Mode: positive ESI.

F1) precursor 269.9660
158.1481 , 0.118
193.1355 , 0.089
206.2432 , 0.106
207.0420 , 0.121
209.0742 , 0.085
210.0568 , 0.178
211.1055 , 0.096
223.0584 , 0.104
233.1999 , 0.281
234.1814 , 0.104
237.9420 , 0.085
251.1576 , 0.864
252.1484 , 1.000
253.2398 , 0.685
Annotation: Likely inorganic or metal-containing ion. This scan alone may not settle the call. Eluted at 1975 s.

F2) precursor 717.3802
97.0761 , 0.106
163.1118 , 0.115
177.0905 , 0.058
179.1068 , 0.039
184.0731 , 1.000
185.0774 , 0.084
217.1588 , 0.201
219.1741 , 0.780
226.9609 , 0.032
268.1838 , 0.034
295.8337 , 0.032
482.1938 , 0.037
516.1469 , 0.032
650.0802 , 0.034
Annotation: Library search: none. Formula: undetermined. Small ions: 163.1118 C11H15O+, 97.0761 C5H9N2+. Eluted at 1989 s.

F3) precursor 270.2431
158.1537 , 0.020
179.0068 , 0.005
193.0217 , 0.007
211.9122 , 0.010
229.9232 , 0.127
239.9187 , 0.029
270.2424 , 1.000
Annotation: Best ion formula, uncertain: C16H32NO2+. This scan alone may not settle the call. Eluted at 2084 s.

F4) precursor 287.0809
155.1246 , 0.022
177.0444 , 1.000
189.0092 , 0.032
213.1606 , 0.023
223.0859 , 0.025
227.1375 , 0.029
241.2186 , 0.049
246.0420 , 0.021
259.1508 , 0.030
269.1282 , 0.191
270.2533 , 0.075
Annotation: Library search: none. Ranked ion formulas (unconfirmed): C18H11N2O2+ (score 0.09, explains 32%). Eluted at 2126 s.

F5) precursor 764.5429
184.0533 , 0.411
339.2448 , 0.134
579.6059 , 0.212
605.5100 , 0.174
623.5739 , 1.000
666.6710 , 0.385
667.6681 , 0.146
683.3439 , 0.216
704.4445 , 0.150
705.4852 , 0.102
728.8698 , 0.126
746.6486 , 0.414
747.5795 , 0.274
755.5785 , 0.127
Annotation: Best ion formula, uncertain: C40H79NO10P+. Eluted at 2159 s.

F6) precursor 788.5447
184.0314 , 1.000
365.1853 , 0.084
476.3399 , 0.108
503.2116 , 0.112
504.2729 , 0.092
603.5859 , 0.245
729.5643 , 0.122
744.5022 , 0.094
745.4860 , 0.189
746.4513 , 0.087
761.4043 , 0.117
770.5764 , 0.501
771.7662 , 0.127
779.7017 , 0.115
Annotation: Best ion formula, uncertain: C42H79NO10P+. Eluted at 2168 s.
Peak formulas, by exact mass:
476.3399 C29H49O3P+•
504.2729 C24H43NO8P+
745.4860 C39H72NO10P+•

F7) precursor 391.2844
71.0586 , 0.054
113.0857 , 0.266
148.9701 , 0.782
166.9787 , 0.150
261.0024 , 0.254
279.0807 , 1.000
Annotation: Best ion formula, uncertain: C24H39O4+. Some main peaks are unassigned, so the spectrum may be mixed. Eluted at 2194 s.

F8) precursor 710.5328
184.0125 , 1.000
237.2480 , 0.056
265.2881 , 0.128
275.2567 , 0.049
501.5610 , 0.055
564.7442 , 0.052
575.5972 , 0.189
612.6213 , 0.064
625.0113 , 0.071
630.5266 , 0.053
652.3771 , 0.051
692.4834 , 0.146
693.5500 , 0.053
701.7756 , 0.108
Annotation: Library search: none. Ranked ion formulas (unconfirmed): C37H77NO9P+ (score 0.10, explains 35%). Eluted at 2200 s.

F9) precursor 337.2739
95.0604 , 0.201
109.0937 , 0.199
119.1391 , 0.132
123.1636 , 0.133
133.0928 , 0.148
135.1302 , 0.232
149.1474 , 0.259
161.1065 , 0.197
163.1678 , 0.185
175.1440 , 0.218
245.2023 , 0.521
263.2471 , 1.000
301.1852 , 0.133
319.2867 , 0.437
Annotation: The ion is C21H37O3+. This scan alone may not settle the call. Some main peaks are unassigned, so the spectrum may be mixed. Eluted at 2281 s.

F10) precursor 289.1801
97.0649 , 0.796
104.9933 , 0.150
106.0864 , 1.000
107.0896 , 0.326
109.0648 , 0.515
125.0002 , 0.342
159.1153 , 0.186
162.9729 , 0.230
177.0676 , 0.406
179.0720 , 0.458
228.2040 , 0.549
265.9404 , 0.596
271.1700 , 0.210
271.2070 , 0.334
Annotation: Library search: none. Formula: undetermined. Precursor loses H2O to 271.1700. Small ions: 109.0648 C7H9O+, 97.0649 C6H9O+. Eluted at 2314 s.

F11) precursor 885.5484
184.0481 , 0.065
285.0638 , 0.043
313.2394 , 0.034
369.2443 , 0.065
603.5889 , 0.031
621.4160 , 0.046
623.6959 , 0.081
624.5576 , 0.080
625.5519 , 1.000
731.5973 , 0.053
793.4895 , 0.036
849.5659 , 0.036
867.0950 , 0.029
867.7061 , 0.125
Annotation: Probably PI 38:5, C47H81O13P, as [M+H]+. Another ion of the same compound would help confirm this. Eluted at 2381 s.
Peak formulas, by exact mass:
625.5519 C42H73O3+

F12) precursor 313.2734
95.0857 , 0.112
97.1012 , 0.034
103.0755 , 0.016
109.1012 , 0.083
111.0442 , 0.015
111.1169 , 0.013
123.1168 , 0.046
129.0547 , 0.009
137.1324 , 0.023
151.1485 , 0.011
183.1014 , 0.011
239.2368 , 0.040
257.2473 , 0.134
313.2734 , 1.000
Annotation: Probably MG 16:0, C19H38O4, as [M+H-H2O]+. Eluted at 2519 s.
Peak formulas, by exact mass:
95.0857 C7H11+
97.1012 C7H13+
103.0755 C5H11O2+
109.1012 C8H13+
111.0442 C6H7O2+
111.1169 C8H15+
123.1168 C9H15+
129.0547 C6H9O3+
137.1324 C10H17+
151.1485 C11H19+
239.2368 C16H31O+ (C3H6O2 lost)
257.2473 C16H33O2+ (C3H4O lost)
313.2734 C19H37O3+ precursor

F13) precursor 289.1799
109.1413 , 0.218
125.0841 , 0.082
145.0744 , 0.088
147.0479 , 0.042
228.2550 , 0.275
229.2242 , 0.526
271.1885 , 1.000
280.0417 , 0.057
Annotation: Best ion formula, uncertain: C18H25O3+. Another ion of the same compound would help confirm this. Some main peaks are unassigned, so the spectrum may be mixed. Eluted at 2522 s.

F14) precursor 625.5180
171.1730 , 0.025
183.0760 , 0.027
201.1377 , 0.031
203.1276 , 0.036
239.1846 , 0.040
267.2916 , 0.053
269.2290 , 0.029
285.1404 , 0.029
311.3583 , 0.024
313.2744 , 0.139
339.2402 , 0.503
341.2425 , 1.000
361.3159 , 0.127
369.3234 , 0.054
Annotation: The ion is C41H69O4+. This scan alone may not settle the call. Some main peaks are unassigned, so the spectrum may be mixed. Eluted at 2562 s.

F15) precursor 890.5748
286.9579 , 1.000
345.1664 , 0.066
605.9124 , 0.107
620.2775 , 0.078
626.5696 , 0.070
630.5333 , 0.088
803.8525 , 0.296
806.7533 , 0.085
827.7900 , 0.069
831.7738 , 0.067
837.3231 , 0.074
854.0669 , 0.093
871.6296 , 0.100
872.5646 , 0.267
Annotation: Best ion formula, uncertain: C46H85NO13P+. Eluted at 2582 s.
Peak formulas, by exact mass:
345.1664 C13H30O8P+
626.5696 C38H76NO5+
872.5646 C46H83NO12P+ (H2O lost)

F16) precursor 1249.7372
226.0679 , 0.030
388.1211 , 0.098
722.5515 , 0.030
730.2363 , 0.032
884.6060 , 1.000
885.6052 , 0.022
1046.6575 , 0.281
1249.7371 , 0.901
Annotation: [M+Na]+ of C60H110N2O23; a weak lead is CCCCCCCCCCCCCC=CC(O)C(COC1OC(CO)C(OC2OC(CO)C(OC3OC(CO)C(O)C(O)C3NC(C)=O)C(OC3OC(CO)C(O)C(O)C3O)C2O)C(O)C1O)NC(=O)CCCCCCCCCCCCCCC or something close to it. Eluted at 2623 s.
Peak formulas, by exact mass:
388.1211 C14H23NNaO10+
1046.6575 C52H97NNaO18+
1249.7371 C60H110N2NaO23+ precursor

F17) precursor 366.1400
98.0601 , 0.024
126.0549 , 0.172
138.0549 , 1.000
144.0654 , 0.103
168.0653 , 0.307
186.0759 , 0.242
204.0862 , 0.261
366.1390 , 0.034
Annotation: [M+H-H2O]+ of C14H25NO11; a weak lead is Gal.beta.1-4GlcNAc, CC(=O)NC1C(O)OC(CO)C(OC2OC(CO)C(O)C(O)C2O)C1O or something close to it. Class: Organooxygen compounds. Eluted at 2674 s.
Structure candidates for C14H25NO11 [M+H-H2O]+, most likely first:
Gal.beta.1-4GlcNAc, CC(=O)NC1C(O)OC(CO)C(OC2OC(CO)C(O)C(O)C2O)C1O, p=0.66
Glycan Lacto-N-biose, CC(=O)NC1C(O)OC(CO)C(O)C1OC1OC(CO)C(O)C(O)C1O, p=0.06
none of these, p=0.28
Peak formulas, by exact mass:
126.0549 C6H8NO2+
138.0549 C7H8NO2+
144.0654 C6H10NO3+
168.0653 C8H10NO3+
186.0759 C8H12NO4+
204.0862 C8H14NO5+
366.1390 C14H24NO10+ precursor

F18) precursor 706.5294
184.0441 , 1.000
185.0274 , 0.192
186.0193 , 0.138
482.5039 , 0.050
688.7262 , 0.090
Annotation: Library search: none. Ranked ion formulas (unconfirmed): C38H78NO6P2+ (score 0.34, explains 71%). Eluted at 2778 s.

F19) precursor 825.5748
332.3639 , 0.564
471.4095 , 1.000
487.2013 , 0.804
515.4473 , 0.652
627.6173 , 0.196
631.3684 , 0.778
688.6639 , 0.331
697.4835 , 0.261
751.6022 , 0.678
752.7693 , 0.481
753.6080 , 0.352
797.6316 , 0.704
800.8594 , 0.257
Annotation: Best ion formula, uncertain: C45H82N2O9P+. This scan alone may not settle the call. Eluted at 2787 s.

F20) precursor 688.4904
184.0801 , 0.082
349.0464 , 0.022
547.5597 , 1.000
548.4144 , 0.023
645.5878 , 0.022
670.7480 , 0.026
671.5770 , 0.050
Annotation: Best ion formula, uncertain: C37H71NO8P+. Some main peaks are unassigned, so the spectrum may be mixed. Eluted at 2832 s.

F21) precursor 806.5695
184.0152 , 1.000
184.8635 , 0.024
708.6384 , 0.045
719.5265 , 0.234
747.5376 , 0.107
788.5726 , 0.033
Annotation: Best ion formula, uncertain: C46H81NO8P+. Eluted at 2866 s.
Peak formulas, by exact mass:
184.0152 C7H7NO3P+

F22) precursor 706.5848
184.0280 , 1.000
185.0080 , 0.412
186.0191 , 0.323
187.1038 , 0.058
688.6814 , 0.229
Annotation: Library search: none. Ranked ion formulas (unconfirmed): C38H81N3O6P+ (score 0.09, explains 70%). Eluted at 2888 s.

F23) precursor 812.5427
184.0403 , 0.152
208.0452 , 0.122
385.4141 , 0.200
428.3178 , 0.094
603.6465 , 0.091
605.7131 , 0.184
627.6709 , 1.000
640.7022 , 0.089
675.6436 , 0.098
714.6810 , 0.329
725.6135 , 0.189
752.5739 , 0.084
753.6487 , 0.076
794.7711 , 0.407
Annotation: Best ion formula, uncertain: C44H79NO10P+. Some main peaks are unassigned, so the spectrum may be mixed. Eluted at 2954 s.

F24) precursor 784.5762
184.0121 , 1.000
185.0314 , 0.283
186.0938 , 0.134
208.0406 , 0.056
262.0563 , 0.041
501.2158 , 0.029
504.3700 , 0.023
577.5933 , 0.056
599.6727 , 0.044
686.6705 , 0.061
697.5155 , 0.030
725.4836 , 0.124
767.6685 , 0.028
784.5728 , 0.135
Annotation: A weak lead: PC 36:4, C44H80NO8P, [M+H]+. The selected precursor is its M+2 isotope peak. Eluted at 2974 s.

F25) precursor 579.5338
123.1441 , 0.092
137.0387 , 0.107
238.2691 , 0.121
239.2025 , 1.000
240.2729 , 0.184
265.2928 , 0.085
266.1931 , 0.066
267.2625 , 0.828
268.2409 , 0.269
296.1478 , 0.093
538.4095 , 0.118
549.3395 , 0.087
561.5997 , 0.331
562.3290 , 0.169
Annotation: The ion is C37H71O4+. This scan alone may not settle the call. Eluted at 2977 s.

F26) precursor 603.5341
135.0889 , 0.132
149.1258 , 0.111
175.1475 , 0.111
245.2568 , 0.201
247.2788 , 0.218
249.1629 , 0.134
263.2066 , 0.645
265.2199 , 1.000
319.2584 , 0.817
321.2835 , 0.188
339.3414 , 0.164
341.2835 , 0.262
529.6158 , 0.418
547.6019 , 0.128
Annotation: Best ion formula, uncertain: C39H71O4+. Eluted at 3025 s.

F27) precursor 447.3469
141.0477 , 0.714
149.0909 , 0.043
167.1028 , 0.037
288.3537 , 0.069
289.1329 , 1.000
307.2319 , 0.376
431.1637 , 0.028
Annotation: Best ion formula, uncertain: C28H47O4+. Some main peaks are unassigned, so the spectrum may be mixed. Eluted at 3062 s.

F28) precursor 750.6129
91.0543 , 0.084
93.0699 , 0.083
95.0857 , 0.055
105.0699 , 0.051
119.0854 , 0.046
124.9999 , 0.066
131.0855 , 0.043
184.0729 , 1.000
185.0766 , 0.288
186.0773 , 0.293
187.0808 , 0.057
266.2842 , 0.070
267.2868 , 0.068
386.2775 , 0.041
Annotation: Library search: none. Formula: undetermined. Small ions: 105.0699 C8H9+, 95.0857 C7H11+, 93.0699 C7H9+, 91.0543 C7H7+. Eluted at 3161 s.

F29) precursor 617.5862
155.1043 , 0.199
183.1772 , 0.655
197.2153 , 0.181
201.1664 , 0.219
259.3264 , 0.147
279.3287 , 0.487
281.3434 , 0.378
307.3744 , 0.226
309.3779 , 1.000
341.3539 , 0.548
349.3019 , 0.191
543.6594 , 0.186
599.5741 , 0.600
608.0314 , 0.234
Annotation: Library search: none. Formula: undetermined. Precursor loses H2O to 599.5741. Eluted at 3181 s.

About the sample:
Species: Homo sapiens
Mass spectrometer: LTQ Orbitrap Velos
Preparation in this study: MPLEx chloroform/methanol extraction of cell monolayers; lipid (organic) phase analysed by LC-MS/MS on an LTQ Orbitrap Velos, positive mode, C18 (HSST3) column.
This injection: treatment: pandemic H1N1 influenza virus (Cal04); extract: MPLEx chloroform/methanol, organic phase (lipids); material: cultured lung cells, lipid extract; method: lipidomics LC-MS/MS, positive mode, C18 column, LTQ Orbitrap Velos; strain: Calu-3; time: 24 h
Dataset: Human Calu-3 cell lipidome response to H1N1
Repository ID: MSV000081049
